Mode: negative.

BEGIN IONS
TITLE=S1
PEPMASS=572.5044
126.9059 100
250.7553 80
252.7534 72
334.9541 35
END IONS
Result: Likely inorganic or metal-containing ion. (p = 0.80). It comes off at 368 s.

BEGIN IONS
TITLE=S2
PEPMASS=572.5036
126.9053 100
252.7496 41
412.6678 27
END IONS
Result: Likely inorganic or metal-containing ion. This scan alone may not settle the call. (p = 0.78). It comes off at 369 s.

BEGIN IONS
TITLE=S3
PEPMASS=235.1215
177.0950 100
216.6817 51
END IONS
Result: Best ion formula, uncertain: C11H15N4O2-. This scan alone may not settle the call. Some main peaks are unassigned, so the spectrum may be mixed. It comes off at 377 s.

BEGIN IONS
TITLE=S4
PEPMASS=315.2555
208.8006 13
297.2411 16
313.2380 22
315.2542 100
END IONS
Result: The ion is C18H35O4-. This scan alone may not settle the call. It comes off at 377 s.

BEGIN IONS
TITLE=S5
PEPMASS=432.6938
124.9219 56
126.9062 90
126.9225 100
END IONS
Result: Likely inorganic or metal-containing ion. This scan alone may not settle the call. (p = 0.78). It comes off at 392 s.

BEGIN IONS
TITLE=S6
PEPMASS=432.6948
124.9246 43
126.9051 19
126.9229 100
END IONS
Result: Likely inorganic or metal-containing ion. This scan alone may not settle the call. (p = 0.78). It comes off at 393 s.

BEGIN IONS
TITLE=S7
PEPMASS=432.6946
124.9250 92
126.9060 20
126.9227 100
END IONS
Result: Likely inorganic or metal-containing ion. This scan alone may not settle the call. (p = 0.78). It comes off at 395 s.

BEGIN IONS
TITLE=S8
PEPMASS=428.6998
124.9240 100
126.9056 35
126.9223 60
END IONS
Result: Likely inorganic or metal-containing ion. (p = 0.80). It comes off at 395 s.

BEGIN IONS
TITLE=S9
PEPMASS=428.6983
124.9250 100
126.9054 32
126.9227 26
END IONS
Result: Likely inorganic or metal-containing ion. (p = 0.80). It comes off at 397 s.

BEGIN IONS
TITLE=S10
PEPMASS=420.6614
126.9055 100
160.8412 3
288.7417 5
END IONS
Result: Likely inorganic or metal-containing ion. (p = 0.80). It comes off at 399 s.

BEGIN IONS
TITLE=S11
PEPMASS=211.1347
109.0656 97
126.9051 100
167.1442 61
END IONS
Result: Likely formula C12H20O3 ([M-H]-, ion C12H19O3-). (p = 0.75). It comes off at 407 s.
Chance of each structure for C12H20O3 [M-H]-: Dihydrojasmonic Acid, CCCCCC1C(=O)CCC1CC(=O)O 0.16; 2-[2-(2,2-dimethylpropyl)-3-oxocyclopentyl]acetic acid, CC(C)(C)CC1C(=O)CCC1CC(=O)O 0.03; none of these 0.81
Peak assignments: 109.0656: C7H9O- loss of C5H10O2; 167.1442: C11H19O- loss of CO2

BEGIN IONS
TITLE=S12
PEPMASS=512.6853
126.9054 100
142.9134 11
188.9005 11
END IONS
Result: Likely inorganic or metal-containing ion. This scan alone may not settle the call. (p = 0.78). It comes off at 407 s.

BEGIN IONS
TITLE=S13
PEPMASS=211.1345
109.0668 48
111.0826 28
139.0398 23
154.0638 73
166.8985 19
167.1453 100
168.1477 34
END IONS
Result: Likely formula C12H20O3 ([M-H]-, ion C12H19O3-). This scan alone may not settle the call. (p = 0.74). It comes off at 408 s.
Peak assignments: 109.0668: C7H9O- loss of C5H10O2; 111.0826: C7H11O- loss of C5H8O2; 139.0398: C7H7O3- loss of C5H12; 154.0638: C8H10O3-•

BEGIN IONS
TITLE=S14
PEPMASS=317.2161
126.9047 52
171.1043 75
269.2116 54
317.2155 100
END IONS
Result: The ion is C17H33O3S-. This scan alone may not settle the call. It comes off at 412 s.

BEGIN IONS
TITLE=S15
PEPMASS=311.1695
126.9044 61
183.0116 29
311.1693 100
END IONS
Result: The ion is C17H27O3S-. This scan alone may not settle the call. It comes off at 413 s.

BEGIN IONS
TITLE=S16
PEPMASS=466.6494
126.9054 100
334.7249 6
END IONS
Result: Likely inorganic or metal-containing ion. (p = 0.80). It comes off at 418 s.

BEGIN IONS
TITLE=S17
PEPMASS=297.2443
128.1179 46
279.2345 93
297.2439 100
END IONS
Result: The ion is C18H33O3-. This scan alone may not settle the call. It comes off at 425 s.

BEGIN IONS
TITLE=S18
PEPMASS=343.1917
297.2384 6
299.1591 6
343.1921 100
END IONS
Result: Best ion formula, uncertain: C21H27O4-. This scan alone may not settle the call. It comes off at 434 s.

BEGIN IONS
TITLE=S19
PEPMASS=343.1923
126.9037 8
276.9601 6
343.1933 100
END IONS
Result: Best ion formula, uncertain: C21H27O4-. This scan alone may not settle the call. It comes off at 436 s.

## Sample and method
Organism: Asparagopsis taxiformis
MS platform: Bruker timsTOF
Sampling year: 2023
Time: Spring
Material: gametophyte thalli
Sample: site: Bat galim; month: 4; temp: 22
Data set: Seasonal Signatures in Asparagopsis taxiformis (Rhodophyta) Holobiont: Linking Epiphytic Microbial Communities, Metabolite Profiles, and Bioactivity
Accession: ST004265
